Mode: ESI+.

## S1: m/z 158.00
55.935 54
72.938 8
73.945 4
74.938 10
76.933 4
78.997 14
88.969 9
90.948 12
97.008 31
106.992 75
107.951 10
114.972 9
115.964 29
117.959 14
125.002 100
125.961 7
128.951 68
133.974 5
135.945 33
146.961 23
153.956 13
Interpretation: Likely inorganic or metal-containing ion. tR 3.4 min.

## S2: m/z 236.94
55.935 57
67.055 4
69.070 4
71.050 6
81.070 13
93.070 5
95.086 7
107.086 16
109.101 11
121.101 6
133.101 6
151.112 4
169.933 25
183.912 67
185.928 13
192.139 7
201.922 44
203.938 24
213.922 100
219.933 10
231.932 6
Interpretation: Likely inorganic or metal-containing ion. tR 3.5 min.

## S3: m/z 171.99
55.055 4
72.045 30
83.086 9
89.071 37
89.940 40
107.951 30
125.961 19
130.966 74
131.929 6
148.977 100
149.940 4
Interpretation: Likely inorganic or metal-containing ion. tR 3.5 min.

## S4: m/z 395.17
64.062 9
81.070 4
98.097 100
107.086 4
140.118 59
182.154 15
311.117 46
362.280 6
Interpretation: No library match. No formula scored well. Low-mass fragments fit 140.118 C7H14N3+, 98.097 C6H12N+. tR 3.5 min.

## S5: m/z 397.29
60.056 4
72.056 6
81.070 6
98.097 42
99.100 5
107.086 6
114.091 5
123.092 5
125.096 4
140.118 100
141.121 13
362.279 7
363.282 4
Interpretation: Tentative composition C21H38N3O4+. What was isolated is the M+1 isotope of that ion. tR 3.5 min.

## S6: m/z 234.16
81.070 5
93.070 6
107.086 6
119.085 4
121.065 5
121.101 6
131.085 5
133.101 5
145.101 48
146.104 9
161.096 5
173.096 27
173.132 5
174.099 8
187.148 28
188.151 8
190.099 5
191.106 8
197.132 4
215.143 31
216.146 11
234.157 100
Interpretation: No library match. No formula scored well. Low-mass fragments fit 145.101 C11H13+, 131.085 C10H11+, 121.065 C8H9O+, 119.085 C9H11+, 107.086 C8H11+, 93.070 C7H9+, 81.070 C6H9+. tR 3.5 min.

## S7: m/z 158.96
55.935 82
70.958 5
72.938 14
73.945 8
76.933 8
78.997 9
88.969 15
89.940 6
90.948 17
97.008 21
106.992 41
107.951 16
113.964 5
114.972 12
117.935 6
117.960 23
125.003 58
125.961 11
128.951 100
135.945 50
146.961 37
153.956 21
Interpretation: Likely inorganic or metal-containing ion. tR 3.5 min.

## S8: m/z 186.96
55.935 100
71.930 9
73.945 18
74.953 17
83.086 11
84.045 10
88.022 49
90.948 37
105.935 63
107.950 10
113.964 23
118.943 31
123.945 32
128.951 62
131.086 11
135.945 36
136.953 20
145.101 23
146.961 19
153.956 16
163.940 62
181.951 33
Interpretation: Likely inorganic or metal-containing ion. tR 3.5 min.

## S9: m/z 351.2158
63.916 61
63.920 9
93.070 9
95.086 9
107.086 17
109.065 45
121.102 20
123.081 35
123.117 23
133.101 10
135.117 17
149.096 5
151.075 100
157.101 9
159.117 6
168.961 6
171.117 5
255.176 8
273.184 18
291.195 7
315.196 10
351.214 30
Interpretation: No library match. No formula scored well. Low-mass fragments fit 171.117 C13H15+, 159.117 C12H15+, 149.096 C10H13O+, 123.117 C9H15+, 123.081 C8H11O+, 109.065 C7H9O+, 107.086 C8H11+, 93.070 C7H9+. tR 3.5 min.

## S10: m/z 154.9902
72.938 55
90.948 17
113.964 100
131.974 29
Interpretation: Likely inorganic or metal-containing ion. tR 3.5 min.

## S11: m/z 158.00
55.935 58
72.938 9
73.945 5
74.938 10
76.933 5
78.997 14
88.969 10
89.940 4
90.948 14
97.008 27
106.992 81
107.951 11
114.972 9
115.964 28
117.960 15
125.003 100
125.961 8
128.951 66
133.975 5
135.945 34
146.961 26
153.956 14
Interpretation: Likely inorganic or metal-containing ion. tR 3.5 min.

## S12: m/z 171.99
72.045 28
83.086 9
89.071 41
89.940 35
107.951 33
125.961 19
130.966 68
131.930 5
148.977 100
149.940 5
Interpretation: Likely inorganic or metal-containing ion. tR 3.5 min.

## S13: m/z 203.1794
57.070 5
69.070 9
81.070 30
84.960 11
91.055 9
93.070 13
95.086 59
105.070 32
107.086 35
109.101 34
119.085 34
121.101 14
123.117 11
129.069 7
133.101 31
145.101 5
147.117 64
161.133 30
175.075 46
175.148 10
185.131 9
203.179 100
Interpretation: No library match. No formula scored well. Low-mass fragments fit 161.133 C12H17+, 147.117 C11H15+, 119.085 C9H11+, 109.101 C8H13+, 107.086 C8H11+, 105.070 C8H9+, 95.086 C7H11+, 81.070 C6H9+. tR 3.5 min.

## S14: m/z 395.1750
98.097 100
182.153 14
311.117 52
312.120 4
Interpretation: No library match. No formula scored well. Low-mass fragments fit 98.097 C6H12N+. tR 3.5 min.

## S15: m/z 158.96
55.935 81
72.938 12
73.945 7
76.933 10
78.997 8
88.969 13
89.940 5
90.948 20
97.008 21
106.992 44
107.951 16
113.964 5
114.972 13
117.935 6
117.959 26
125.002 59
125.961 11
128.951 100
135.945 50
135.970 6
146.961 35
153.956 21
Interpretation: Likely inorganic or metal-containing ion. tR 3.5 min.

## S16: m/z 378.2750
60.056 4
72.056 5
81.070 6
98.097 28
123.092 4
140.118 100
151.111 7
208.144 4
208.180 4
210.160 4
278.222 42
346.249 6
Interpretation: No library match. No formula scored well. Low-mass fragments fit 140.118 C7H14N3+, 98.097 C6H12N+, 81.070 C6H9+. tR 3.5 min.

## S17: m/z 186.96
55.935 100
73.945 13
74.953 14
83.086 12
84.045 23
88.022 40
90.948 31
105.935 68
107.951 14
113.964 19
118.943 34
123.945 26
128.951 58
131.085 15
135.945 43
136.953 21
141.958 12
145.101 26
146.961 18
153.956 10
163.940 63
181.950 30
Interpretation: Likely inorganic or metal-containing ion. tR 3.5 min.

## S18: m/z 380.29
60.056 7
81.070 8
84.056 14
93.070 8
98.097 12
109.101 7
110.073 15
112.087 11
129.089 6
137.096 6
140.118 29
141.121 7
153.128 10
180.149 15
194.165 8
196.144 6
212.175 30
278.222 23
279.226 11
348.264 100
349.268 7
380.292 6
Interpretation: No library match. No formula scored well. Low-mass fragments fit 153.128 C10H17O+, 140.118 C7H14N3+, 112.087 C5H10N3+, 109.101 C8H13+, 98.097 C6H12N+, 93.070 C7H9+, 84.056 C3H6N3+, 81.070 C6H9+. tR 3.5 min.

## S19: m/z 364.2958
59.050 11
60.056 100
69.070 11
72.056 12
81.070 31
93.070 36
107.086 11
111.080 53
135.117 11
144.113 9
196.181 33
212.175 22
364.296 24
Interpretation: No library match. No formula scored well. Low-mass fragments fit 144.113 C6H14N3O+, 111.080 C7H11O+, 107.086 C8H11+, 93.070 C7H9+, 81.070 C6H9+, 72.056 C2H6N3+, 69.070 C5H9+, 59.050 C3H7O+. tR 3.6 min.

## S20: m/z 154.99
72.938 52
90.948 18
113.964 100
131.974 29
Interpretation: Likely inorganic or metal-containing ion. tR 3.6 min.

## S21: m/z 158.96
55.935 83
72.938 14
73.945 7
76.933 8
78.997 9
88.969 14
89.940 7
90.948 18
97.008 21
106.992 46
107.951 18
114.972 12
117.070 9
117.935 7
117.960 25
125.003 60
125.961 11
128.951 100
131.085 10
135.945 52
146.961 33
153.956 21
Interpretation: Likely inorganic or metal-containing ion. tR 3.6 min.

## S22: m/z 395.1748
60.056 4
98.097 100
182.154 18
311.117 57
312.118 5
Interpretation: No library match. No formula scored well. Low-mass fragments fit 98.097 C6H12N+. tR 3.6 min.

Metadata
Organism or sample type: Euphorbiaceae
Mass spectrometer: Q-Exactive Plus
Preparation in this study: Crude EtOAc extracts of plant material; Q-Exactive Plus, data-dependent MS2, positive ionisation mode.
Material: plant crude extract
Method: Q-Exactive Plus, ddMS2, positive mode
Setting: New Caledonia
Extract: ethyl acetate
Data set: New Caledonian Euphorbiaceae part1
Tags: euphorbiaceae, new-caledonia
Accession: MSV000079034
